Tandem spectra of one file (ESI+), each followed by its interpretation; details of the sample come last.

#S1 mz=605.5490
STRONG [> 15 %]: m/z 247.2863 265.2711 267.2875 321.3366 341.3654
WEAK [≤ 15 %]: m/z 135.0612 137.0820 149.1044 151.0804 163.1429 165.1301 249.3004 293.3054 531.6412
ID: Composition C39H73O4+; not identified further. This scan alone may not settle the call. tR 3811 s.

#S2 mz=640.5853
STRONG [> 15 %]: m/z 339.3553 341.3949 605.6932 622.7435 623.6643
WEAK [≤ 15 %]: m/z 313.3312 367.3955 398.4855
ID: Tentative composition C39H78NO5+. Much of the strong signal is not assigned to this ion. tR 3804 s.

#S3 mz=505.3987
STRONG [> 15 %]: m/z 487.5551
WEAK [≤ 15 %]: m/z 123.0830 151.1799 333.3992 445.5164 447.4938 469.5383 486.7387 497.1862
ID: Tentative composition C30H53N2O4+. This scan alone may not settle the call. tR 3780 s.

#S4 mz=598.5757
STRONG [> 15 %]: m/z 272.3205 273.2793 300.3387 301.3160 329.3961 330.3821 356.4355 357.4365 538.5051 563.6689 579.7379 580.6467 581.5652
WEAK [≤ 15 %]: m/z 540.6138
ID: Tentative composition C37H76NO4+. tR 3818 s.

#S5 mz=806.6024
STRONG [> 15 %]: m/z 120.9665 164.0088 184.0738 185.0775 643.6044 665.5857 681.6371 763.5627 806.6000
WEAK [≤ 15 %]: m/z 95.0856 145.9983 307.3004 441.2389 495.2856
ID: Tentative composition C45H86NNaO7P+. Class: Glycerophospholipids. tR 3788 s.
Assigned peaks: 95.0856 = C7H11+; 145.9983 = C2H6NNaO3P+; 164.0088 = C2H8NNaO4P+; 307.3004 = C21H39O+; 495.2856 = C25H45NaO6P+; 643.6044 = C43H79O3+; 763.5627 = C43H81NaO7P+ (C2H5N lost); 806.6000 = C45H86NNaO7P+ (precursor)

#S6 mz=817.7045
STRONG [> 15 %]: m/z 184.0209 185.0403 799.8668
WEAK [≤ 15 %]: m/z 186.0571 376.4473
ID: Tentative composition C47H96N2O6P+. What was isolated is the M+2 isotope of that ion. tR 3799 s.

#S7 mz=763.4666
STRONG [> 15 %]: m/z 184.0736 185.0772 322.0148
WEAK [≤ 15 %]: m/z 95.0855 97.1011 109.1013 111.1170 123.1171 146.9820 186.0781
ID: Low-mass fragments fit 123.1171 C9H15+, 111.1170 C8H15+, 109.1013 C8H13+, 97.1011 C7H13+, 95.0855 C7H11+. tR 3804 s.

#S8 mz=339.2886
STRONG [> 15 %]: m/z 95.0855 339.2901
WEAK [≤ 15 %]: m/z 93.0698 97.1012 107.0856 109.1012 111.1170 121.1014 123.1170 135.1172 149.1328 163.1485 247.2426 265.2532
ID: Likely formula C21H40O4 ([M+H-H2O]+, ion C21H39O3+). tR 3811 s.
Assigned peaks: 93.0698 = C7H9+; 95.0855 = C7H11+; 97.1012 = C7H13+; 107.0856 = C8H11+; 109.1012 = C8H13+; 111.1170 = C8H15+; 121.1014 = C9H13+; 123.1170 = C9H15+; 135.1172 = C10H15+; 149.1328 = C11H17+; 163.1485 = C12H19+; 247.2426 = C18H31+ (C3H8O3 lost); 265.2532 = C18H33O+ (C3H6O2 lost); 339.2901 = C21H39O3+ (precursor)

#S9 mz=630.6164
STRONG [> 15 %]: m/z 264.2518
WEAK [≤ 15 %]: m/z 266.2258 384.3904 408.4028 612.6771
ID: Tentative composition C42H80NO2+. This scan alone may not settle the call. Much of the strong signal is not assigned to this ion. tR 3773 s.

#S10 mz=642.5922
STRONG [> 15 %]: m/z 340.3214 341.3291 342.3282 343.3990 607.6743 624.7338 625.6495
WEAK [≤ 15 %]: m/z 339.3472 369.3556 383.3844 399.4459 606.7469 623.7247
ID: Tentative composition C39H78NO5+. What was isolated is the M+2 isotope of that ion. tR 3813 s.

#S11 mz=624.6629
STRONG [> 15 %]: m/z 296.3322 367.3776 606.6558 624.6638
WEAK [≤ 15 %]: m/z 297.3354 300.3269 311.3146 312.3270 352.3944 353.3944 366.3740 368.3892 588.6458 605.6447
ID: Likely formula C41H85NO2 ([M+H]+, ion C41H86NO2+). tR 3781 s.
Assigned peaks: 296.3322 = C20H42N+; 300.3269 = C19H42NO+; 312.3270 = C20H42NO+; 352.3944 = C24H50N+; 368.3892 = C24H50NO+; 588.6458 = C41H82N+ (2 H2O lost); 606.6558 = C41H84NO+ (H2O lost); 624.6638 = C41H86NO2+ (precursor)

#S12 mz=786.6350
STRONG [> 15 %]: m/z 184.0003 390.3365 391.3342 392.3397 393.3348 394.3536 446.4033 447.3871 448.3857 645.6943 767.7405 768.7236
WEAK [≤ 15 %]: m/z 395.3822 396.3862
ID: Tentative composition C45H89NO7P+. tR 3787 s.

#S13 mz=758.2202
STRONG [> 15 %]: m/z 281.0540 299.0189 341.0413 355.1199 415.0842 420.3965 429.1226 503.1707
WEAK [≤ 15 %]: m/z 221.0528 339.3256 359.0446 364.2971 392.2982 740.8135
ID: Reads as siloxane background ion. This scan alone may not settle the call. tR 3821 s.

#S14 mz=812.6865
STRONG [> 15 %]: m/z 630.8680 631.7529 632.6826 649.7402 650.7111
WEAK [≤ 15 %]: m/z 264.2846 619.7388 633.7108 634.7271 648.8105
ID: Tentative composition C48H95NO6P+. This ion alone may not settle the call. Much of the strong signal is not assigned to this ion. tR 3772 s.

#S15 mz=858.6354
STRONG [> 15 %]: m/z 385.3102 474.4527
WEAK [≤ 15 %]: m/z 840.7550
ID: Composition C51H89NO7P+; not identified further. Class: Glycerophospholipids. This scan alone may not settle the call. tR 3763 s.
Assigned peaks: 385.3102 = C26H41O2+; 474.4527 = C28H60NO4+

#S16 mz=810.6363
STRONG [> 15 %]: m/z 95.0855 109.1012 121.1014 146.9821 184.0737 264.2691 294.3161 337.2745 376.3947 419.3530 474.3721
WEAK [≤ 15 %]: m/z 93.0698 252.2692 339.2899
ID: Tentative composition C47H89NO7P+. tR 3823 s.
Assigned peaks: 93.0698 = C7H9+; 95.0855 = C7H11+; 109.1012 = C8H13+; 121.1014 = C9H13+; 184.0737 = C5H15NO4P+; 252.2692 = C17H34N+; 264.2691 = C18H34N+; 294.3161 = C20H40N+; 337.2745 = C21H37O3+; 339.2899 = C21H39O3+; 376.3947 = C26H50N+; 419.3530 = C27H47O3+; 474.3721 = C26H53NO4P+

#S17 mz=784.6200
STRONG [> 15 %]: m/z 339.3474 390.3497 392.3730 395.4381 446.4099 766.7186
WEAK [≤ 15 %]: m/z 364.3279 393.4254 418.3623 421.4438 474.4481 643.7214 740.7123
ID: Composition C45H87NO7P+; not identified further. This scan alone may not settle the call. tR 3785 s.

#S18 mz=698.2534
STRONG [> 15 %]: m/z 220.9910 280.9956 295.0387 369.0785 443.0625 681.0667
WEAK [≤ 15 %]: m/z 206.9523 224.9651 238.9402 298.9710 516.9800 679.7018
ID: Reads as siloxane background ion. This scan alone may not settle the call. tR 3834 s.

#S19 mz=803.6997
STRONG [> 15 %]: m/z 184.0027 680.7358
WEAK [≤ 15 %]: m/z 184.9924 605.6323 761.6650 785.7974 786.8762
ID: Composition C46H96N2O6P+; not identified further. This scan alone may not settle the call. tR 3787 s.

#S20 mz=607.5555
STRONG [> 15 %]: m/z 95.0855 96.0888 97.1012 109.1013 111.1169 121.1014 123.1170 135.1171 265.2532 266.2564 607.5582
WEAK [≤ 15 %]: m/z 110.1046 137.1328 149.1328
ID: Low-mass fragments fit 149.1328 C11H17+, 137.1328 C10H17+, 135.1171 C10H15+, 123.1170 C9H15+, 121.1014 C9H13+, 111.1169 C8H15+, 109.1013 C8H13+, 97.1012 C7H13+, 95.0855 C7H11+. Candidate ion formulas, none certain: C41H71N2O+, score 0.20. tR 3815 s.

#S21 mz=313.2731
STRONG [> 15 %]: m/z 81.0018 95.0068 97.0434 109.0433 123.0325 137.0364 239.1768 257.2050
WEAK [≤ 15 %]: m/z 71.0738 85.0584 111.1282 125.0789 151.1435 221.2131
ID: Composition C19H37O3+; not identified further. This scan alone may not settle the call. Much of the strong signal is not assigned to this ion. tR 3786 s.

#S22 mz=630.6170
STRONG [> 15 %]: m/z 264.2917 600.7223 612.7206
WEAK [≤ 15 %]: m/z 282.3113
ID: Composition C42H80NO2+; not identified further. This scan alone may not settle the call. Much of the strong signal is not assigned to this ion. tR 3833 s.

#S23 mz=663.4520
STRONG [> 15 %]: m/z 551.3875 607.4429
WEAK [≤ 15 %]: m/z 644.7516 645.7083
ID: Composition C42H64O4P+; not identified further. This scan alone may not settle the call. Much of the strong signal is not assigned to this ion. tR 3835 s.

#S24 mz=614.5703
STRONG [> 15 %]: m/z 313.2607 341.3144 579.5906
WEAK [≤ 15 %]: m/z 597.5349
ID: Tentative composition C37H76NO5+. This scan alone may not settle the call. tR 3796 s.

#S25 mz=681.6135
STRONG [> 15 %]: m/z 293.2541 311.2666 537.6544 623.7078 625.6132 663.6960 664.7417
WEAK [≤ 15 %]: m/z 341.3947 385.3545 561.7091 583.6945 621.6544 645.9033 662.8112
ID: Tentative composition C41H81N2O5+. This ion alone may not settle the call. tR 3815 s.

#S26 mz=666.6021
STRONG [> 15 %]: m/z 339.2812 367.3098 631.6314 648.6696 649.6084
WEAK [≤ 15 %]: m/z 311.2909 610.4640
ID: Tentative composition C41H80NO5+. Much of the strong signal is not assigned to this ion. tR 3817 s.

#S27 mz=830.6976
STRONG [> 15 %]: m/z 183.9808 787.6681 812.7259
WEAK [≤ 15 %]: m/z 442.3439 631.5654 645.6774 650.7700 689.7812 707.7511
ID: Tentative composition C48H97NO7P+. This scan alone may not settle the call. Much of the strong signal is not assigned to this ion. tR 3762 s.

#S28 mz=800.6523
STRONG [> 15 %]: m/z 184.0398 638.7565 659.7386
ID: Tentative composition C46H91NO7P+. tR 3779 s.
Assigned peaks: 184.0398 = C11H6NO2+

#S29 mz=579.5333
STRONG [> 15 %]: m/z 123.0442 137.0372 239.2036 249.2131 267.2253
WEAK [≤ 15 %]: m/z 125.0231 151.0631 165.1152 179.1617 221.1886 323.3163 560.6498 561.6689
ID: Composition C37H71O4+; not identified further. This scan alone may not settle the call. tR 3797 s.

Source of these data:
Source: Homo sapiens
MS platform: LTQ Orbitrap Velos
Method: lipidomics, positive mode
Material: Calu-3 2B4 cells
Treatment: MERS-CoV delta4b mutant infection
Time: 0 hours
Data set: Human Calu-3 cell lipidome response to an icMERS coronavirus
